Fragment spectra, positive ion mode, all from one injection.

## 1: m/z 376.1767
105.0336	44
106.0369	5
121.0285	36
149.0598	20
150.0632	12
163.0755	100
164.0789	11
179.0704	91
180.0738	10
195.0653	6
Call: C20H26NO6+; most likely C20H22O6 as [M+NH4]+. No structure assigned. This scan alone may not settle the call. Confidence 0.86. Retention time: 3.8 min.
Peak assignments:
- 105.0336 = C7H5O+
- 121.0285 = C7H5O2+
- 149.0598 = C9H9O2+
- 163.0755 = C10H11O2+
- 179.0704 = C10H11O3+
- 195.0653 = C10H11O4+

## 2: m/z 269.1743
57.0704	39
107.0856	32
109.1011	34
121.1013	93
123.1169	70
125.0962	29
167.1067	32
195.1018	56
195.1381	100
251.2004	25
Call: C15H25O4+; most likely C15H24O4 as [M+H]+. No structure assigned. Confidence 0.76. Retention time: 3.8 min.
Peak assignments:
- 57.0704 = C4H9+
- 107.0856 = C8H11+
- 109.1011 = C8H13+
- 121.1013 = C9H13+
- 123.1169 = C9H15+
- 125.0962 = C8H13O+
- 167.1067 = C10H15O2+
- 195.1018 = C11H15O3+ (loss of C4H10O)
- 195.1381 = C12H19O2+ (loss of C3H6O2)

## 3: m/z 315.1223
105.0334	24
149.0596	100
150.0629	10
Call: [M+H]+ of C18H18O5, probably Diethylene glycol dibenzoate, O=C(OCCOCCOC(=O)c1ccccc1)c1ccccc1. Confidence 0.84. Retention time: 3.8 min.
Structure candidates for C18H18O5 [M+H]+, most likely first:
- Diethylene glycol dibenzoate, O=C(OCCOCCOC(=O)c1ccccc1)c1ccccc1: 0.84
- other: 0.16
Peak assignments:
- 105.0334 = C7H5O+ benzoyl
- 149.0596 = C9H9O2+ (*CCOC(=O)c1ccccc1)

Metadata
Organism: Homo sapiens
MS platform: Q Exactive
Study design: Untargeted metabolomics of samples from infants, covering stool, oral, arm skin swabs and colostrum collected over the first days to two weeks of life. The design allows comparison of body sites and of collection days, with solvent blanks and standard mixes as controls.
This injection: material: arm skin swab; method: C18 reverse phase, positive ESI, Q Exactive; extract: ethanol-water (9:1); time: day 3
Repository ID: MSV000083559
